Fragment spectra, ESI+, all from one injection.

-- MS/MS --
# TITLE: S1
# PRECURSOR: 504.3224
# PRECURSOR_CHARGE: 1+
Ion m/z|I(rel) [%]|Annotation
123.8323|1|
174.1266|1|
215.8624|1|
217.0987|6|C10H18O3P+
218.1025|3|
265.2711|3|
319.1071|5|
354.1912|3|
371.1641|3|
375.1711|100|C21H28O4P+
431.2334|62|C25H36O4P+ loss of C4H11N
447.1676|3|
448.1709|7|
487.2961|19|C29H44O4P+ loss of NH3
Ion formula probably C29H47NO4P+. Estimated probability 0.59. Retention time: 314 s.
Structure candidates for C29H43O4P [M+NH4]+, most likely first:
CC(C)(C)c1cc2c(c(C(C)(C)C)c1)OP(=O)(O)Oc1c(cc(C(C)(C)C)cc1C(C)(C)C)C2 0.47
not listed 0.53

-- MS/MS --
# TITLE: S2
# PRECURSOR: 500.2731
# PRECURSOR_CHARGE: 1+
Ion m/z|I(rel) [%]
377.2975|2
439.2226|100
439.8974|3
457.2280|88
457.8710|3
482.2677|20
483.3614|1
The ion is C23H44NNaO7P+. A better scan would help confirm this. Retention time: 420 s.

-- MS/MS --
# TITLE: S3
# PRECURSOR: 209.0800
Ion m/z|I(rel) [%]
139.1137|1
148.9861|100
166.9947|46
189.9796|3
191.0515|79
Ion formula probably C11H13O4+. A better scan would help confirm this. Much of the strong signal is not assigned to this ion. Retention time: 336 s.

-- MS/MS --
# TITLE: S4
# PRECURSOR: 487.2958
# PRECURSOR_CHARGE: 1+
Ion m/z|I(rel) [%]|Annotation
263.0460|1|
319.1085|19|C17H20O4P+
375.1713|100|C21H28O4P+
431.2335|15|C25H36O4P+ loss of C4H8
Tentatively CC(C)(C)c1cc2c(c(C(C)(C)C)c1)OP(=O)(O)Oc1c(cc(C(C)(C)C)cc1C(C)(C)C)C2 (C29H43O4P, [M+H]+). Class: Organic phosphoric acids and derivatives. Estimated probability 0.54. Retention time: 333 s.
Structure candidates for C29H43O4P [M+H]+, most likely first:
CC(C)(C)c1cc2c(c(C(C)(C)C)c1)OP(=O)(O)Oc1c(cc(C(C)(C)C)cc1C(C)(C)C)C2 0.54
CC(C)(C)c1ccc2c(C(C)(C)C)c1Cc1c(C(C)(C)C)ccc(c1C(C)(C)C)OP(=O)(O)O2 0.04
COP1(=O)Oc2c(cc(C(C)(C)C)cc2C(C)(C)C)-c2cc(C(C)(C)C)cc(C(C)(C)C)c2O1 0.04
CC(C)(C)c1cc2c(c(C(C)(C)C)c1)Cc1c(cc(C(C)(C)C)cc1C(C)(C)C)OP(=O)(O)O2 0.04
not listed 0.34

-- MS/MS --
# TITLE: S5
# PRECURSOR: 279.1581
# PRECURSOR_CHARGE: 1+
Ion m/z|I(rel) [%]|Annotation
95.0849|2|
109.1010|2|
149.0230|100|C8H5O3+
165.0716|2|
261.2203|3|
262.1451|1|
[M+H]+ of C16H22O4; a weak lead is Dibutyl phthalate, CCCCOC(=O)c1ccccc1C(=O)OCCCC or something close to it. Estimated probability 0.52. Retention time: 272 s.
Structure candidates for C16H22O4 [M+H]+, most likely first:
Dibutyl phthalate, CCCCOC(=O)c1ccccc1C(=O)OCCCC 0.52
Diisobutyl phthalate, CC(C)COC(=O)c1ccccc1C(=O)OCC(C)C 0.07
MEHP, CCCCC(CC)COC(=O)c1ccccc1C(=O)O 0.05
not listed 0.36

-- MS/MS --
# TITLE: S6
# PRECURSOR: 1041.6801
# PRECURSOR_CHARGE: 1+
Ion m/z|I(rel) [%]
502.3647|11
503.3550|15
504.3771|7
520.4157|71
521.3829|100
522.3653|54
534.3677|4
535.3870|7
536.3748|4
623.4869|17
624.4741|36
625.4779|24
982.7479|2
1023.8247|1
Ion formula probably C52H101N2O14P2+. What was isolated is the M+2 isotope of that ion. Retention time: 410 s.

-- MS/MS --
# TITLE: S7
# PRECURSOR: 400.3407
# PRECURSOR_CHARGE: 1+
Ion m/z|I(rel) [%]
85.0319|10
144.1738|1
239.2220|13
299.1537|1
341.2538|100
The ion is C23H46NO4+. Retention time: 430 s.

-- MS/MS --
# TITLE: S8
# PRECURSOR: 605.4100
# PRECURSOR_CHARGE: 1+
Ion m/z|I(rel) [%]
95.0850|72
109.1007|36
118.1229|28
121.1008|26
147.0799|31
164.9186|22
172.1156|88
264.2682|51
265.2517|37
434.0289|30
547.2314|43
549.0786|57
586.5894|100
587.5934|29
Small ions: 121.1008 C9H13+, 118.1229 C6H16NO+, 109.1007 C8H13+, 95.0850 C7H11+. Retention time: 336 s.

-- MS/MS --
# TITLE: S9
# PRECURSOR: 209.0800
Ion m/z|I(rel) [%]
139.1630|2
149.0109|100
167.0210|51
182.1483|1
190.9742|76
Reads as calcium adduct ion (CaC5H17N2O4+). A better scan would help confirm this. Estimated probability 0.73. Retention time: 309 s.

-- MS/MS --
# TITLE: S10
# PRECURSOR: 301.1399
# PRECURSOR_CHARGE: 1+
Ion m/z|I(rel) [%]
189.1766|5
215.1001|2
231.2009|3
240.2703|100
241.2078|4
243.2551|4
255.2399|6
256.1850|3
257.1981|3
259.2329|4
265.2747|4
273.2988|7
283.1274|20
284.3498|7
The ion is C16H22NaO4+. This ion alone may not settle the call. Retention time: 295 s.

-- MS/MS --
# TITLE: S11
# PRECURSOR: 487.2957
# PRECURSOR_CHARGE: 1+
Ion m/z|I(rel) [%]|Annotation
263.0459|1|
319.1086|19|C17H20O4P+
375.1714|100|C21H28O4P+
431.2337|15|C25H36O4P+ loss of C4H8
Tentatively CC(C)(C)c1cc2c(c(C(C)(C)C)c1)OP(=O)(O)Oc1c(cc(C(C)(C)C)cc1C(C)(C)C)C2 (C29H43O4P, [M+H]+). Class: Organic phosphoric acids and derivatives. Estimated probability 0.54. Retention time: 362 s.
Structure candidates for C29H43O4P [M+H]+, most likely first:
CC(C)(C)c1cc2c(c(C(C)(C)C)c1)OP(=O)(O)Oc1c(cc(C(C)(C)C)cc1C(C)(C)C)C2 0.54
CC(C)(C)c1ccc2c(C(C)(C)C)c1Cc1c(C(C)(C)C)ccc(c1C(C)(C)C)OP(=O)(O)O2 0.04
COP1(=O)Oc2c(cc(C(C)(C)C)cc2C(C)(C)C)-c2cc(C(C)(C)C)cc(C(C)(C)C)c2O1 0.04
CC(C)(C)c1cc2c(c(C(C)(C)C)c1)Cc1c(cc(C(C)(C)C)cc1C(C)(C)C)OP(=O)(O)O2 0.04
not listed 0.34

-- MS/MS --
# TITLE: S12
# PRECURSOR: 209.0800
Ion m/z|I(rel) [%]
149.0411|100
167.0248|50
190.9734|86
Ion formula probably C11H13O4+. Much of the strong signal is not assigned to this ion. Retention time: 420 s.

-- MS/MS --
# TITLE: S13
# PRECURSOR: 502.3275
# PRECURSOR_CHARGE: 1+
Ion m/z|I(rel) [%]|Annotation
95.0853|1|
124.9997|3|C2H6O4P+
163.0155|5|C5H8O4P+
166.0626|1|C5H13NO3P+
181.0260|2|C5H10O5P+
184.0734|1|C5H15NO4P+
263.2370|1|
361.2737|2|C23H37O3+
443.2557|16|C23H40O6P+ loss of C3H9N
444.2592|3|
502.3292|100|precursor
Ion formula probably C26H49NO6P+. Estimated probability 0.88. Retention time: 407 s.

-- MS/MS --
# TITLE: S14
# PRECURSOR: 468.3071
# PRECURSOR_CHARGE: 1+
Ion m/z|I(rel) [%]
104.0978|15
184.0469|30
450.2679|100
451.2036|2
The ion is C22H47NO7P+. A better scan would help confirm this. Much of the strong signal is not assigned to this ion. Retention time: 370 s.

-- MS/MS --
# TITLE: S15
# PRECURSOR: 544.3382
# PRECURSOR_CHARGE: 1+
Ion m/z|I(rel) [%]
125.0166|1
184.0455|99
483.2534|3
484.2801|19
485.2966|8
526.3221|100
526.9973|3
Ion formula probably C28H51NO7P+. A better scan would help confirm this. Retention time: 393 s.

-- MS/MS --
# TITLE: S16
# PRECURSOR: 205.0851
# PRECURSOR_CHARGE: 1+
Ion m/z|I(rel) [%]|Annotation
121.1005|100|C9H13+ loss of C3O3
124.0393|69|
149.0965|84|C10H13O+ loss of C2O2
Ion formula probably C12H13O3+. Estimated probability 0.89. Retention time: 424 s.
Structure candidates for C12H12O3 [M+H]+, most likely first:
3-but-3-en-1-ynyl-4,4-dimethoxycyclohexa-2,5-dien-1-one, C=CC#CC1=CC(=O)C=CC1(OC)OC 0.12
Cc1c2c(c(C=O)c3c1OCC3)OCC2 0.08
5-ethyl-5-methylcyclohepta[c]furan-1,3-dione, CCC1(C)C=CC=C2C(=O)OC(=O)C2=C1 0.04
benzyl 2-prop-2-ynoxyacetate, C#CCOCC(=O)OCc1ccccc1 0.04
not listed 0.72

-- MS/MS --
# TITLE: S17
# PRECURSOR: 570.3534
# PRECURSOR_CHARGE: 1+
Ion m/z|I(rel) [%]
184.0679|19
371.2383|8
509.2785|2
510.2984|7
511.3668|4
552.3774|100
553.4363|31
The ion is C30H53NO7P+. A better scan would help confirm this. Much of the strong signal is not assigned to this ion. Retention time: 435 s.

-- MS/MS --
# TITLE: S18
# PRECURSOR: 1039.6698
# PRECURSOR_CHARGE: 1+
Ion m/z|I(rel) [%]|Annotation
104.1066|58|C5H14NO+
105.1100|2|
124.9996|2|
184.0730|100|C5H15NO4P+
185.0766|4|
258.1098|3|
337.2735|2|
502.3291|18|
503.3328|4|
520.3394|94|
521.3419|23|
534.3554|1|
Ion formula probably C52H101N2O14P2+. Class: Glycerophospholipids. Estimated probability 0.84. Retention time: 406 s.

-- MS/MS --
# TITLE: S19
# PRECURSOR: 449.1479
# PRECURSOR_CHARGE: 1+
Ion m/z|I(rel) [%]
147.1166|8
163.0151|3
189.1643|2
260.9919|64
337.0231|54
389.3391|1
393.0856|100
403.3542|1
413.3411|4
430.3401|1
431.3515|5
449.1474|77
Losses from the precursor: C4H8 to 393.0856. Small ions: 147.1166 C11H15+. Retention time: 299 s.

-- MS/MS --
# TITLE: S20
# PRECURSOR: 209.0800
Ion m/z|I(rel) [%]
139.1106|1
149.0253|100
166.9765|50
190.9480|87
Ion C11H13O4+, likely [M+H]+ of C11H12O4; structure open. Much of the strong signal is not assigned to this ion. Retention time: 371 s.

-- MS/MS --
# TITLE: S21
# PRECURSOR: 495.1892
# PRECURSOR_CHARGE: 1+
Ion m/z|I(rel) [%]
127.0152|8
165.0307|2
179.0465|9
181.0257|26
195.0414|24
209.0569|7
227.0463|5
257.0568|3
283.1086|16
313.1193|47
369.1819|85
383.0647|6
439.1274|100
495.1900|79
Losses from the precursor: C4H8 to 439.1274. Ranked ion formulas (unconfirmed): C21H37O9P2+ (100% of fragment height). If right, neutral C21H36O9P2, [M+H]+. Under C21H37O9P2+: main product ions: 439.1274 C17H29O9P2+, 383.0647 C13H21O9P2+, 369.1819 C19H30O5P+, 313.1193 C15H22O5P+, 283.1086 C14H20O4P+, 227.0463 C10H12O4P+, 209.0569 C7H14O5P+, 195.0414 C6H12O5P+, 181.0257 C5H10O5P+, 179.0465 C6H12O4P+, 127.0152 C2H8O4P+. Retention time: 272 s.

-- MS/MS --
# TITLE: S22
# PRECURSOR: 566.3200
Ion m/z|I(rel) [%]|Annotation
104.1066|39|C5H14NO+
146.9816|4|C2H5NaO4P+
361.2734|1|
383.2551|2|
507.2475|100|C25H41NaO7P+ loss of C3H9N
566.3210|16|precursor
Likely the lipid LPC 20:4 (C28H50NO7P, [M+Na]+). Estimated probability 0.89. Retention time: 398 s.

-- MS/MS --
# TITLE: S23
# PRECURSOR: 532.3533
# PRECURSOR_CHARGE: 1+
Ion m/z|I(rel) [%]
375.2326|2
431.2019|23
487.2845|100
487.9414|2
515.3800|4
Ranked ion formulas (unconfirmed): C31H51NO4P+ (58% of fragment height). If right, neutral C31H50NO4P, [M+H]+. Retention time: 365 s.

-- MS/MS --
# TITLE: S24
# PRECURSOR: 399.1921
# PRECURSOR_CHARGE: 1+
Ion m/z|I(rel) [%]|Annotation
98.9840|1|
101.0958|2|
129.0546|1|
143.0102|3|
175.0147|1|
199.0726|13|
227.0474|2|
240.9060|1|
283.1083|4|
287.0670|21|
299.1612|3|
339.2185|1|
343.1294|100|C18H19N2O5+ loss of C4H8
381.3164|3|
Ion formula probably C22H27N2O5+. A better scan would help confirm this. Estimated probability 0.65. Retention time: 318 s.

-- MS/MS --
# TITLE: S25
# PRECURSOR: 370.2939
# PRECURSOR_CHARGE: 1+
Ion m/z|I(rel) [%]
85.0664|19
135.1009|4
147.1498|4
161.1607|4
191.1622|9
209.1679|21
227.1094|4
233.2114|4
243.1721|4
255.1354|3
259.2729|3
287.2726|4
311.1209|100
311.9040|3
Ion formula probably C21H40NO4+. Much of the strong signal is not assigned to this ion. Retention time: 308 s.

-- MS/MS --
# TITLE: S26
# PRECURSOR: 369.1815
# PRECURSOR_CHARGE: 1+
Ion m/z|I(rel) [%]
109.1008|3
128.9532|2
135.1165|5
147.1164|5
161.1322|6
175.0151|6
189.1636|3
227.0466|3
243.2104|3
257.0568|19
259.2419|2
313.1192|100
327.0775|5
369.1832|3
Losses from the precursor: C4H8 to 313.1192. Small ions: 161.1322 C12H17+, 147.1164 C11H15+. Ranked ion formulas (unconfirmed): C19H30O5P+ (85% of fragment height). Retention time: 288 s.

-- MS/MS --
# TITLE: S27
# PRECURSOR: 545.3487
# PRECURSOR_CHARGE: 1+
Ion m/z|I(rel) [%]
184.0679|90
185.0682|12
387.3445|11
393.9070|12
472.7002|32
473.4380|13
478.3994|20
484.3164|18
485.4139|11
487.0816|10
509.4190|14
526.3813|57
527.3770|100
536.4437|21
Ion formula probably C31H50N2O4P+. This ion alone may not settle the call. Much of the strong signal is not assigned to this ion. Retention time: 373 s.

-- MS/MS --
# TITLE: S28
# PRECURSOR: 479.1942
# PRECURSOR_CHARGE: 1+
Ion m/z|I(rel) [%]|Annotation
117.0097|53|
127.0152|50|C2H8O4P+
147.0203|43|C5H8O3P+
179.0465|30|C6H12O4P+
195.0414|10|C6H12O5P+
206.9813|6|C2H9O7P2+
209.0569|23|C7H14O5P+
211.0513|9|C10H12O3P+
227.0676|13|
243.0176|26|C6H13O6P2+
273.0282|100|C7H15O7P2+
323.1764|12|C18H28O3P+
353.1871|19|C19H30O4P+
479.1943|18|precursor
Ion C21H37O8P2+, likely [M+H]+ of C21H36O8P2; structure open. Estimated probability 0.81. Retention time: 396 s.
Structure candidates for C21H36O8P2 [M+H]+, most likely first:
COP(=O)(OC)OCC1(CO)COP(Oc2ccc(C(C)(C)C)cc2C(C)(C)C)OC1 (in silico) 0.13
not listed 0.87

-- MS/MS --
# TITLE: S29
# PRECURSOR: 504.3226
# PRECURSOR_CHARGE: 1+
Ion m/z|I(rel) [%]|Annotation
319.1086|7|C17H20O4P+
375.1713|100|C21H28O4P+
431.2335|69|C25H36O4P+ loss of C4H11N
487.2965|19|C29H44O4P+ loss of NH3
Ion formula probably C29H47NO4P+. Estimated probability 0.59. Retention time: 344 s.
Structure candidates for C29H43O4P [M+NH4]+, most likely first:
CC(C)(C)c1cc2c(c(C(C)(C)C)c1)OP(=O)(O)Oc1c(cc(C(C)(C)C)cc1C(C)(C)C)C2 0.47
not listed 0.53

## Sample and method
Species: Homo sapiens
Mass spectrometer: LTQ Velos ETD
Material: blood plasma
Method: LC-MS/MS lipidomics, positive mode
Clinical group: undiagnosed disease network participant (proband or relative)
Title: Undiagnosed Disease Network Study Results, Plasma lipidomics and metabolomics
